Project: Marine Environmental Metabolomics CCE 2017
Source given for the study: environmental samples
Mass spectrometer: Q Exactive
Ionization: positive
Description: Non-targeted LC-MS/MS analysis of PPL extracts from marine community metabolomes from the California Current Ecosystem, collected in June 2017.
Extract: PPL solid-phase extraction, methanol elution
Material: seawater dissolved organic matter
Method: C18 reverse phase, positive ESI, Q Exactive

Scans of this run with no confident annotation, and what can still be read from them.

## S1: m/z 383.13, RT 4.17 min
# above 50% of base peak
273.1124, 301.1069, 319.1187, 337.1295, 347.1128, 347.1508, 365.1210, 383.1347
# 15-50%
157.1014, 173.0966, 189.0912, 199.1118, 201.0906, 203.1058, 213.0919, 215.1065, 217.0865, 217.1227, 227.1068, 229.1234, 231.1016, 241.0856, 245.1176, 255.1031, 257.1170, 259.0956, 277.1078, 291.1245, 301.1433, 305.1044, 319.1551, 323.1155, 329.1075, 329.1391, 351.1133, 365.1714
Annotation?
Likely calcium adduct ion: CaC18H28O4Cl+.

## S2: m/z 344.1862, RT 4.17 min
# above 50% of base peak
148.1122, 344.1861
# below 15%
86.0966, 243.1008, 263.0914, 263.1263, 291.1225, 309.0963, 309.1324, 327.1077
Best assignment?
Small ions: 148.1122 C10H14N+.

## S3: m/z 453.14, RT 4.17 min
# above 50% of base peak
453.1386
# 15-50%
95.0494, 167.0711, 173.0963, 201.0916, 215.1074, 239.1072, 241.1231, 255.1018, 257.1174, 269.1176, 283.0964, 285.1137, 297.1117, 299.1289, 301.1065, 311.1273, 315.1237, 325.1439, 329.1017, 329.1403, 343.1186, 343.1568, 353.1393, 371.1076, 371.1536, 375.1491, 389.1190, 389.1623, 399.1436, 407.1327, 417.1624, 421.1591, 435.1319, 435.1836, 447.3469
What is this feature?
Likely calcium adduct ion: CaC15H29N2O11+.

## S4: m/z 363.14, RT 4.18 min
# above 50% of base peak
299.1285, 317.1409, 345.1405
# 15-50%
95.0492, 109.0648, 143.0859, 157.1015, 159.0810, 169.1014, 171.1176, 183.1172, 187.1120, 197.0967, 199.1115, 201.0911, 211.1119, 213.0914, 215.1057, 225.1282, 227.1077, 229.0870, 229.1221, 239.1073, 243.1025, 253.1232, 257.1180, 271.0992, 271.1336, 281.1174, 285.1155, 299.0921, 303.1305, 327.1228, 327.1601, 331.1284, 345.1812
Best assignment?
Small ions: 171.1176 C13H15+, 169.1014 C13H13+, 143.0859 C11H11+, 109.0648 C7H9O+, 95.0492 C6H7O+.

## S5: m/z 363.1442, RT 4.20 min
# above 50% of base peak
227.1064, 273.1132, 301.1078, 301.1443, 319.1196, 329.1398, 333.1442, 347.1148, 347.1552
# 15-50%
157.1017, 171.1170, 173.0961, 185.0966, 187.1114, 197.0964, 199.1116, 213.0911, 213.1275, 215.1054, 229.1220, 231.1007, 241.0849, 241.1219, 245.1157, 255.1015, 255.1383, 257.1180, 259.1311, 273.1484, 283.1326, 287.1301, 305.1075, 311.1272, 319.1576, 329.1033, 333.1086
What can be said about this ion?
Small ions: 171.1170 C13H15+.

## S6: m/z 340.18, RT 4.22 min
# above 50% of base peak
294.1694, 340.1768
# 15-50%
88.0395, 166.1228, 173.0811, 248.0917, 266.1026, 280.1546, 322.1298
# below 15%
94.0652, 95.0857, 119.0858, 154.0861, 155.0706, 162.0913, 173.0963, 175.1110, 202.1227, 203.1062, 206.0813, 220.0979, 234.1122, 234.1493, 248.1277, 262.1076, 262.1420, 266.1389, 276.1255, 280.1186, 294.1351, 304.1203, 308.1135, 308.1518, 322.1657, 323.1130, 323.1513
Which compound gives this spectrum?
Likely calcium adduct ion: CaC16H30NO4+.

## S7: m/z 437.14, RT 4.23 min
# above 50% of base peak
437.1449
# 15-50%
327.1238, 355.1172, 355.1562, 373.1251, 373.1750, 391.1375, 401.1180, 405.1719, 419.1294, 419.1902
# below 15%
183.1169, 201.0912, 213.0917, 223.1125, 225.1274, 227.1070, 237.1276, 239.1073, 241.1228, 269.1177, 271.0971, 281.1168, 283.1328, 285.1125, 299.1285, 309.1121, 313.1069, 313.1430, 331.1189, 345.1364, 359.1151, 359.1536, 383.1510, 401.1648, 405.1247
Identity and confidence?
Likely metal adduct ion.

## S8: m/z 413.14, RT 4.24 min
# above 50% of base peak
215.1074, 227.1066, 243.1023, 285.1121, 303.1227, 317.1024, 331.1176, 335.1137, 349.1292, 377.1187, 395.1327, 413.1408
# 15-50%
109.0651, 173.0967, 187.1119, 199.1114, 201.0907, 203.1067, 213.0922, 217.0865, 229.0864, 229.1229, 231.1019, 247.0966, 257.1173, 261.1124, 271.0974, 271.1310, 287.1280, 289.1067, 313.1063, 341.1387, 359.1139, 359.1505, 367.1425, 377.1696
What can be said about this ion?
Likely calcium adduct ion: CaC14H31NO8S+. A better scan would help confirm this.

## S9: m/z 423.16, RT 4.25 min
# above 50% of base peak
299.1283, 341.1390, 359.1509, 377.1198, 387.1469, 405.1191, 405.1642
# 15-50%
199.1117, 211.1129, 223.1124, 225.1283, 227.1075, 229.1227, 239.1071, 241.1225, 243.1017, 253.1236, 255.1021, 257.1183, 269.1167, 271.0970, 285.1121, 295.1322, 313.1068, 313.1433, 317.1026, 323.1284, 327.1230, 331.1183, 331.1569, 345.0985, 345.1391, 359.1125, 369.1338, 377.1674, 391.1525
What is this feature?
No annotation.

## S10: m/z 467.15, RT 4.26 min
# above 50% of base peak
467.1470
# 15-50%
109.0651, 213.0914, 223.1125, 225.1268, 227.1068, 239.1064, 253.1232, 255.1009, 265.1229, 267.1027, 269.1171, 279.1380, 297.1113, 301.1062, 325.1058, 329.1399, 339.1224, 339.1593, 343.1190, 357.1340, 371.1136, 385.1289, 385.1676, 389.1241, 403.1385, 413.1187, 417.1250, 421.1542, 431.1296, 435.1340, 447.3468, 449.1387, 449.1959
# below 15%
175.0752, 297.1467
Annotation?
Small ions: 109.0651 C7H9O+.

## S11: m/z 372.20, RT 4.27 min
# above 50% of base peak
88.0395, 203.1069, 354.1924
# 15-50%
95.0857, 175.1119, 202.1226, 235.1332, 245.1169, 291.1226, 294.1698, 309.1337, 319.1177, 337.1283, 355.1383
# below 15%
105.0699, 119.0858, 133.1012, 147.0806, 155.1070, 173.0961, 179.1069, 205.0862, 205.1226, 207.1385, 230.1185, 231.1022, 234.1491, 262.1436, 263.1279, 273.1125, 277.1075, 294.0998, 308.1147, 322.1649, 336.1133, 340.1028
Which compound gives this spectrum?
Small ions: 155.1070 C9H15O2+, 133.1012 C10H13+, 119.0858 C9H11+, 105.0699 C8H9+, 95.0857 C7H11+, 88.0395 C3H6NO2+.

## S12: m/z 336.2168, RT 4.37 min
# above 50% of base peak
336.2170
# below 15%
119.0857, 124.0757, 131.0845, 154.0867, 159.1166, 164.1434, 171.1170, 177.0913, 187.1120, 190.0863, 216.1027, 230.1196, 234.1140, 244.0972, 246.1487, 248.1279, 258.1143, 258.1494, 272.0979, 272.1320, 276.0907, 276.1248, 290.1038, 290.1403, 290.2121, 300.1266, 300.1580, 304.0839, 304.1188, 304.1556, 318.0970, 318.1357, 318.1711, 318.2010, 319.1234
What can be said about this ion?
Small ions: 171.1170 C13H15+, 164.1434 C11H18N+, 159.1166 C12H15+, 154.0867 C8H12NO2+, 124.0757 C7H10NO+, 119.0857 C9H11+.

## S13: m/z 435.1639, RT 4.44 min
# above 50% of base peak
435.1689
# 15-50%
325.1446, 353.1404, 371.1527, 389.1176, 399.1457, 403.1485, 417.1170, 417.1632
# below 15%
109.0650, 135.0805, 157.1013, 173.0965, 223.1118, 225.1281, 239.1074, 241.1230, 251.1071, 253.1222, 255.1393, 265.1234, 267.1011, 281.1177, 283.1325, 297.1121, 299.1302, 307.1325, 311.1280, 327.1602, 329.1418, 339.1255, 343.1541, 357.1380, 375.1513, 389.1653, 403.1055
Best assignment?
Small ions: 135.0805 C9H11O+, 109.0650 C7H9O+.

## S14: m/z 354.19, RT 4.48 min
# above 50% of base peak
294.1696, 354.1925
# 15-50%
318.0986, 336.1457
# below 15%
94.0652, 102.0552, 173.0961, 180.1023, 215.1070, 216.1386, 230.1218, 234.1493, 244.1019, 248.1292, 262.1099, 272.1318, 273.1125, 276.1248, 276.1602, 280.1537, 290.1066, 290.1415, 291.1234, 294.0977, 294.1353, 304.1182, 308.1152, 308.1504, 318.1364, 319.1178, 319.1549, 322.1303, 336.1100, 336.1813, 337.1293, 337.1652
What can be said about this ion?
Small ions: 102.0552 C4H8NO2+, 94.0652 C6H8N+.

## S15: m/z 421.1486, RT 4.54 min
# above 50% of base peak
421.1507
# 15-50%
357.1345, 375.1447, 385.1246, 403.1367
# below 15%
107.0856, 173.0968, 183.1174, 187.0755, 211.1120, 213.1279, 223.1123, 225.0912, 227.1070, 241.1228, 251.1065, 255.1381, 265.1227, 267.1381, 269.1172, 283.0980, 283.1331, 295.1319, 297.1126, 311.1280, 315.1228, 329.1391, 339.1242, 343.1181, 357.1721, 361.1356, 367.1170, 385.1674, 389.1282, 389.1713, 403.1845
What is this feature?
Small ions: 107.0856 C8H11+.

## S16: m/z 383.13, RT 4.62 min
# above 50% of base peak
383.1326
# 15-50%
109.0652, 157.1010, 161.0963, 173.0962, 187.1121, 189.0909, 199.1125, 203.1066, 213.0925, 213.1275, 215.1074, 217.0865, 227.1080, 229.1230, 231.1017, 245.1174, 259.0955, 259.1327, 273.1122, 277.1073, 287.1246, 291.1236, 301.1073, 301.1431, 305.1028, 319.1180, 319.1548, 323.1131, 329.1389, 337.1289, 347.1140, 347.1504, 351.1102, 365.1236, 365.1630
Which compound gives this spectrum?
Likely calcium adduct ion: CaC18H28O4Cl+.
